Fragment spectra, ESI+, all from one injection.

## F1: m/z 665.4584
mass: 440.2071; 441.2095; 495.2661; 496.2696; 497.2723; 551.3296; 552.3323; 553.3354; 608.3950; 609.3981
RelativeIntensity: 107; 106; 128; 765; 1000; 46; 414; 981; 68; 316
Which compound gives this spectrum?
Tentative composition C42H64O4P+. What was isolated is the M+2 isotope of that ion. Elutes at 58.7 min.

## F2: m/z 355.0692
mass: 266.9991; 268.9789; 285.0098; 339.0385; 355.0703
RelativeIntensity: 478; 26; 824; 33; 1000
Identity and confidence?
Reads as siloxane background ion. Estimated probability 0.95. Elutes at 58.7 min.

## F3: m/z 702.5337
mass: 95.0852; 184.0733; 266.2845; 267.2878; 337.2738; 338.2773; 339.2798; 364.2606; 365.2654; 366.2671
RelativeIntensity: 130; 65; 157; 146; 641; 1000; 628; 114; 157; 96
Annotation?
Tentative composition C39H75NO7P+. What was isolated is the M+2 isotope of that ion. Estimated probability 0.82. Elutes at 55.9 min.

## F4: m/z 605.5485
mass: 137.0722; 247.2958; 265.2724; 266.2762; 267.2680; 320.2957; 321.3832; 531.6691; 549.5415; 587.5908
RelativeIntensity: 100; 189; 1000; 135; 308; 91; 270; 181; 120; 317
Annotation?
Ion formula C39H73O4+; adduct and structure open. This scan alone may not settle the call. Elutes at 57.3 min.

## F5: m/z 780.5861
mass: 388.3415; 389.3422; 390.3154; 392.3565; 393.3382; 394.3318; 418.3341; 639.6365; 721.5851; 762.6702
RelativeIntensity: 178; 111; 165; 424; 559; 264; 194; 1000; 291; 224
assignment: C22H46NO4+; C26H45O2+; C28H40N+; -; C28H43N+•; C24H44NO3+; -; -; -; -
Which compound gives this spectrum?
Tentative composition C45H83NO7P+. This scan alone may not settle the call. Estimated probability 0.69. Elutes at 59.4 min.

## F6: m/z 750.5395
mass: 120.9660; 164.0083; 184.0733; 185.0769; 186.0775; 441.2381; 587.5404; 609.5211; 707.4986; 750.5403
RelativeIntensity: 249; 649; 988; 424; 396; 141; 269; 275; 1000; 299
assignment: -; C2H8NNaO4P+; -; -; -; -; C39H71O3+; C39H70NaO3+; C39H73NaO7P+; C41H78NNaO7P+ precursor
Which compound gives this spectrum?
Tentative composition C41H78NNaO7P+. Class: Glycerophospholipids. This scan alone may not settle the call. Estimated probability 0.89. Elutes at 58.2 min.

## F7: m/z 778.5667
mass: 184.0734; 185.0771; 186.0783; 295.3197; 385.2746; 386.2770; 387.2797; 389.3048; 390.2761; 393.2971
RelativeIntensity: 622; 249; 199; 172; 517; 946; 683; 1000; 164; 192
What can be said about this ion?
Unassigned. Elutes at 57.6 min.

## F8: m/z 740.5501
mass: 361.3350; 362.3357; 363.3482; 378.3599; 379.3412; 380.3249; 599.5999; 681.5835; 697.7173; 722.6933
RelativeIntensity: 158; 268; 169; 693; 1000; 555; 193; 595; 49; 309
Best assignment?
Tentative composition C42H77NO7P+. What was isolated is the M+2 isotope of that ion. Elutes at 57.0 min.

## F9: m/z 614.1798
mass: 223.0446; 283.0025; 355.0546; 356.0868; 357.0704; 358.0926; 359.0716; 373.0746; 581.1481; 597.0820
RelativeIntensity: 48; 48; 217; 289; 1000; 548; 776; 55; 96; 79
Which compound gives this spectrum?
Formula candidates: C29H32N3O10S+ (96% of fragment height). Elutes at 58.6 min.

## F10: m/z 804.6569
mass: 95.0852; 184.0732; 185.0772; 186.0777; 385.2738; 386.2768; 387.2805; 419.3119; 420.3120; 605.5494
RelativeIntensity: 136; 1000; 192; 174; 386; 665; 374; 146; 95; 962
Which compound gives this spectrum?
Small ions: 95.0852 C7H11+. Elutes at 57.8 min.

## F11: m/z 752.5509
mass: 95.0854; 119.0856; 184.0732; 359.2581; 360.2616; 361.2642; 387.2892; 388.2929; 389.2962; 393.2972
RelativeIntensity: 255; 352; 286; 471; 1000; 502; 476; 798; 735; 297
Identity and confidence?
Small ions: 119.0856 C9H11+, 95.0854 C7H11+. Elutes at 56.6 min.

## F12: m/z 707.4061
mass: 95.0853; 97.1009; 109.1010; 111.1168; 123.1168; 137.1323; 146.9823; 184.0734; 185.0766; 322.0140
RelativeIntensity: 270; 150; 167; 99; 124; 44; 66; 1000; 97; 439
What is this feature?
Small ions: 123.1168 C9H15+, 111.1168 C8H15+, 109.1010 C8H13+, 97.1009 C7H13+, 95.0853 C7H11+. Elutes at 58.3 min.

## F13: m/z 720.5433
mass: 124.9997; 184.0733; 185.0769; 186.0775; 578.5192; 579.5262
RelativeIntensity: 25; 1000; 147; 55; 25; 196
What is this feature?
Tentative composition C39H77NO8P+. What was isolated is the M+2 isotope of that ion. Estimated probability 0.53. Elutes at 56.1 min.

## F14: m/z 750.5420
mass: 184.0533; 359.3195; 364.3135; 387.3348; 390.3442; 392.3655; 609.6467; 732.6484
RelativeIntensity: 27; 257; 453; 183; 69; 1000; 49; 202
assignment: -; C24H41NO+•; -; -; -; -; -; -
Best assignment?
Tentative composition C43H77NO7P+. Class: Glycerophospholipids. This scan alone may not settle the call. Estimated probability 0.75. Elutes at 56.6 min.

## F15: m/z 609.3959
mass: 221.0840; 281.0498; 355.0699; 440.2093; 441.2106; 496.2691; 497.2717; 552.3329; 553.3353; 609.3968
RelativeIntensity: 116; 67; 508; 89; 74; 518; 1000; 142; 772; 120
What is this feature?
Reads as siloxane background ion. Estimated probability 0.95. Elutes at 58.9 min.

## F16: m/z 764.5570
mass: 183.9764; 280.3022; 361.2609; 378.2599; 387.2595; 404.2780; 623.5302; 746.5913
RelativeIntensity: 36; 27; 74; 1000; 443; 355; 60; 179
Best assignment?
Ion formula C44H79NO7P+; adduct and structure open. This scan alone may not settle the call. Elutes at 57.1 min.

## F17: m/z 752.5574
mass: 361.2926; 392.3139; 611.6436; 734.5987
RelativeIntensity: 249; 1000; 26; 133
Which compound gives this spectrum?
Ion formula C43H79NO7P+; adduct and structure open. This scan alone may not settle the call. Elutes at 58.6 min.

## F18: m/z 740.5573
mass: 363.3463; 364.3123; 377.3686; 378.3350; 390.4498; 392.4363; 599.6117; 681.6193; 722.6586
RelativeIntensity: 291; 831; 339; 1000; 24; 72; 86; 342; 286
assignment: -; -; -; C24H44NO2+; -; -; -; -; -
Best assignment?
Ion formula C42H79NO7P+; adduct and structure open. Class: Glycerophospholipids. This scan alone may not settle the call. Estimated probability 0.90. Elutes at 58.3 min.

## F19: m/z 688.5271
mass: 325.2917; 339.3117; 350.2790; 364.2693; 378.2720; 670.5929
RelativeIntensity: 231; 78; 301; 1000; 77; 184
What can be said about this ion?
Tentative composition C38H75NO7P+. Elutes at 56.4 min.

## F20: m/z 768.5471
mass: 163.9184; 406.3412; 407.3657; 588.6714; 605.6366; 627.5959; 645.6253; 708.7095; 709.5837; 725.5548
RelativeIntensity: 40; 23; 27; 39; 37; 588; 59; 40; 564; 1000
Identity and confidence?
Ion formula C41H80NNaO8P+; adduct and structure open. This scan alone may not settle the call. Elutes at 59.1 min.

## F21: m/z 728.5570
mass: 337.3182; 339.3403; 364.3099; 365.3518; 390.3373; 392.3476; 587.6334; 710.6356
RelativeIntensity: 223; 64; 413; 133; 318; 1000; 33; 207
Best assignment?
Ion formula C41H79NO7P+; adduct and structure open. This scan alone may not settle the call. Elutes at 58.9 min.

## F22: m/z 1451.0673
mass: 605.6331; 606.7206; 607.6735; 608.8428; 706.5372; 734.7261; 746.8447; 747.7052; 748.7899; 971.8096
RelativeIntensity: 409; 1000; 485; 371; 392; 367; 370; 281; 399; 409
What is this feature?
Tentative composition C79H154NO17P2+. Some main peaks are unassigned, so the spectrum may be mixed. Elutes at 58.8 min.

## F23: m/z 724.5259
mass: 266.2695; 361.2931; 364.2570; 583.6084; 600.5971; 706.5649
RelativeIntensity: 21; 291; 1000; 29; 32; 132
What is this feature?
Tentative composition C41H75NO7P+. Some main peaks are unassigned, so the spectrum may be mixed. Elutes at 55.9 min.

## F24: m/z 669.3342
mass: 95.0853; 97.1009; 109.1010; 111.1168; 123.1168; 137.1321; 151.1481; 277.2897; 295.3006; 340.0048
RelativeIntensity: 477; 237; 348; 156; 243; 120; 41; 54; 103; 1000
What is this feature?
Formula candidates: C34H50N2NaO10+ (84% of fragment height). Small ions: 137.1321 C10H17+, 123.1168 C9H15+, 111.1168 C8H15+, 109.1010 C8H13+, 97.1009 C7H13+, 95.0853 C7H11+. Elutes at 56.4 min.

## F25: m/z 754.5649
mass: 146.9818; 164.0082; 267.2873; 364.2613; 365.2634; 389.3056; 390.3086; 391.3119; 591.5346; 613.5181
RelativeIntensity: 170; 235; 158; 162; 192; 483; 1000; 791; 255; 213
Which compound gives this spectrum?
Unassigned. Elutes at 57.4 min.

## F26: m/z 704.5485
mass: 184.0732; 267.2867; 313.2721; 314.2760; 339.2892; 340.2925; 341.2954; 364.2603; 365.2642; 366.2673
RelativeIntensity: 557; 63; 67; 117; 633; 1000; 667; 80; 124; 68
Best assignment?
Tentative composition C39H77NO7P+. What was isolated is the M+2 isotope of that ion. Estimated probability 0.78. Elutes at 57.6 min.

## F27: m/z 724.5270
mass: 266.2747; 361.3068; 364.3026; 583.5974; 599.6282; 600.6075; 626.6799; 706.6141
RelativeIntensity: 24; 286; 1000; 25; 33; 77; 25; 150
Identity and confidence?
Ion formula C41H75NO7P+; adduct and structure open. This scan alone may not settle the call. Elutes at 57.2 min.

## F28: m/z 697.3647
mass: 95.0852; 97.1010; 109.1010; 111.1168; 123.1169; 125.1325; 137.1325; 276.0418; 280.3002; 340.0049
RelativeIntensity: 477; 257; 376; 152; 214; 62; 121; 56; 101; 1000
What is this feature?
Small ions: 137.1325 C10H17+, 125.1325 C9H17+, 123.1169 C9H15+, 111.1168 C8H15+, 109.1010 C8H13+, 97.1010 C7H13+, 95.0852 C7H11+. Elutes at 59.2 min.

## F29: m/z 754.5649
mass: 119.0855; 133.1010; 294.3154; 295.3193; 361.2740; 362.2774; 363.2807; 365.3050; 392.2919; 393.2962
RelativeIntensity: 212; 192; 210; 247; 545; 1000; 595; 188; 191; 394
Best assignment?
Small ions: 133.1010 C10H13+, 119.0855 C9H11+. Elutes at 58.5 min.

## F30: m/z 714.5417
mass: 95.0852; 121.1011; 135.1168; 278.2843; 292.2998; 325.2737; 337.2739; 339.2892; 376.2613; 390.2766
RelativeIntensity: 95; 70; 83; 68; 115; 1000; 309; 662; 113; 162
assignment: C7H11+; C9H13+; C10H15+; C19H36N+; C20H38N+; C20H37O3+; C21H37O3+; C21H39O3+; C19H39NO4P+; C20H41NO4P+
What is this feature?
Ion C40H77NO7P+, likely [M+H]+ of C40H76NO7P; structure open. Class: Glycerophospholipids. Estimated probability 0.99. Elutes at 56.9 min.

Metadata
Organism: Homo sapiens
Instrument: LTQ Orbitrap Velos
Preparation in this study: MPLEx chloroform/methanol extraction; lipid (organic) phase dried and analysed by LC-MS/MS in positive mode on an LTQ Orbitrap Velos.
Time: 0 hours
Method: lipidomics, positive mode
Treatment: MERS-CoV expressing RFP infection
Material: Calu-3 2B4 cells
Title: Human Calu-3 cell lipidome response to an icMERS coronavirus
